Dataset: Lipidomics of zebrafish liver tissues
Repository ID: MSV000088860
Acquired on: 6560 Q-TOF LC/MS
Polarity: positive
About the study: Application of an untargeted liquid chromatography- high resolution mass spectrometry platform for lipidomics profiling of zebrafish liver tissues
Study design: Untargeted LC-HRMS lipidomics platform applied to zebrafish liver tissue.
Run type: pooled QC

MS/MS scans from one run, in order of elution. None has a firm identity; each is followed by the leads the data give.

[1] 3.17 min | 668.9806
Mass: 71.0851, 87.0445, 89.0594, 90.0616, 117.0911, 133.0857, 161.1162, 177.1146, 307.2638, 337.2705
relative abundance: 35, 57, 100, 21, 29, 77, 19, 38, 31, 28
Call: Low-mass fragments fit 89.0594 C4H9O2+, 87.0445 C4H7O2+, 71.0851 C5H11+.

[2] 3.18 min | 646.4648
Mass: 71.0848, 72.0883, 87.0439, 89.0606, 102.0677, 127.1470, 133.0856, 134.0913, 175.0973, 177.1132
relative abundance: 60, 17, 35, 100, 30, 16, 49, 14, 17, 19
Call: Low-mass fragments fit 127.1470 C9H19+, 89.0606 C4H9O2+, 87.0439 C4H7O2+, 71.0848 C5H11+.

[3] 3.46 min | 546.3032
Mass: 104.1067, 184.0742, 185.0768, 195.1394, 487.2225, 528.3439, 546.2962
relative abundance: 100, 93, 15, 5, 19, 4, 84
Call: Neutral losses: C3H9N to 487.2225. Low-mass fragments fit 104.1067 C5H14NO+.

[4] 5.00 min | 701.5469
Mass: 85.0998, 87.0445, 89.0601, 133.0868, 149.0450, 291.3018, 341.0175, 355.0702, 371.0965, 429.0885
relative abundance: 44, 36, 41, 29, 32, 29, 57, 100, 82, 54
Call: Low-mass fragments fit 133.0868 C6H13O3+, 89.0601 C4H9O2+, 87.0445 C4H7O2+.

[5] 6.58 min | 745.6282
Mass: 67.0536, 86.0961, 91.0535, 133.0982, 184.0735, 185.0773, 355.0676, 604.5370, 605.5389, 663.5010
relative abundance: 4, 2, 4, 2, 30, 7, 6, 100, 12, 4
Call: Composition C42H86N2O6P+; not identified further.

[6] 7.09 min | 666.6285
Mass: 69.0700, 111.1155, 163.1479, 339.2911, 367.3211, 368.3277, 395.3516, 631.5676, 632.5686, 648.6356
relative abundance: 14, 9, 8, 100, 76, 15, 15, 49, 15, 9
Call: Low-mass fragments fit 163.1479 C12H19+, 69.0700 C5H9+.

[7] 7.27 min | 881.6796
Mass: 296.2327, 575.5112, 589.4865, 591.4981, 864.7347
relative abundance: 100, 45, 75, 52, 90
ion: C14H35NO3P+, -, -, -, -
Call: Best ion formula, uncertain: C50H94N2O8P+.

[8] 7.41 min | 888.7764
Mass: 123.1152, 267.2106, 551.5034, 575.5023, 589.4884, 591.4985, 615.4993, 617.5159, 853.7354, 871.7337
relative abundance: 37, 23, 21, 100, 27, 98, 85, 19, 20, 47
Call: Neutral losses: H2O + NH3 to 853.7354. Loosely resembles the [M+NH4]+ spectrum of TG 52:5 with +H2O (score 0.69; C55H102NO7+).
